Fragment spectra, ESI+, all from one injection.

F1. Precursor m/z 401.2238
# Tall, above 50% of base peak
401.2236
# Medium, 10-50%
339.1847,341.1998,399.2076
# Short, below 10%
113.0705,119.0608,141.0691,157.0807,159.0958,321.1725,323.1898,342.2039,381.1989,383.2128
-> Low-mass fragments fit 119.0608 C7H7N2+, 113.0705 C5H9N2O+. Formula: undetermined. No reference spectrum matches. It comes off at 260 s.

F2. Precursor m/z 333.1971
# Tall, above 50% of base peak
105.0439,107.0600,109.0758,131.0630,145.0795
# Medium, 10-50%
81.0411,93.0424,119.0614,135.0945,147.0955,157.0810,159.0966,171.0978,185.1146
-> Low-mass fragments fit 109.0758 C6H9N2+, 107.0600 C6H7N2+. Formula: undetermined. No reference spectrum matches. It comes off at 261 s.

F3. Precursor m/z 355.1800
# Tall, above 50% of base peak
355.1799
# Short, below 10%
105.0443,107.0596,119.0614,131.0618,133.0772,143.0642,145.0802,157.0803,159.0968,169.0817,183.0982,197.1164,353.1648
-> Low-mass fragments fit 105.0443 C6H5N2+. Formula: undetermined. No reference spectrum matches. It comes off at 262 s.

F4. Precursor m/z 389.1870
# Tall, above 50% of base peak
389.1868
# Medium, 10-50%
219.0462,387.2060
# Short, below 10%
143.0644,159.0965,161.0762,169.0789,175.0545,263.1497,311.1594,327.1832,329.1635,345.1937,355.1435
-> Ion formula probably C24H25N2O3+. This scan alone may not settle the call. It comes off at 263 s.

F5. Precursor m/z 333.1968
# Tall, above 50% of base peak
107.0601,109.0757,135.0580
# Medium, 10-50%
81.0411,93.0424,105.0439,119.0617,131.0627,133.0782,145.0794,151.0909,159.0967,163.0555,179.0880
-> Low-mass fragments fit 109.0757 C6H9N2+, 107.0601 C6H7N2+. Formula: undetermined. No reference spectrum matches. It comes off at 271 s.

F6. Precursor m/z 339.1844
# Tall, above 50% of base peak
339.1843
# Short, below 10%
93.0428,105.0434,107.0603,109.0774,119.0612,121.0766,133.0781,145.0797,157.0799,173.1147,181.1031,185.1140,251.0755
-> Low-mass fragments fit 121.0766 C7H9N2+, 107.0603 C6H7N2+. Formula: undetermined. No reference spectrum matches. It comes off at 273 s.

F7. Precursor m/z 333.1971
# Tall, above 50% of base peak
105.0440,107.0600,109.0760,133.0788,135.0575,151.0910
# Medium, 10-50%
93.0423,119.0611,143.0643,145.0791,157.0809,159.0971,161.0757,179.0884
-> Low-mass fragments fit 109.0760 C6H9N2+, 107.0600 C6H7N2+. Formula: undetermined. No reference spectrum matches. It comes off at 274 s.

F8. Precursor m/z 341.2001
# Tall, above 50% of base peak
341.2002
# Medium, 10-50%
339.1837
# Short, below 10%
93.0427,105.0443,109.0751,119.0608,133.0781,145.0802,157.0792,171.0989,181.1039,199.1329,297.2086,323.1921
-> Low-mass fragments fit 119.0608 C7H7N2+, 105.0443 C6H5N2+. Formula: undetermined. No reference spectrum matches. It comes off at 275 s.

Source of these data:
Source: Sarcophyton glaucum
Instrument: maXis
Sample: material: soft coral tissue, dried; method: C18 reverse phase, ESI positive, maXis; genotype: clade F; latitude and longitude as deposited: 7.18 N, 134.36 E; extract: dichloromethane-methanol (1:1)
Study: Sarcophyton coral samples from Palau
Repository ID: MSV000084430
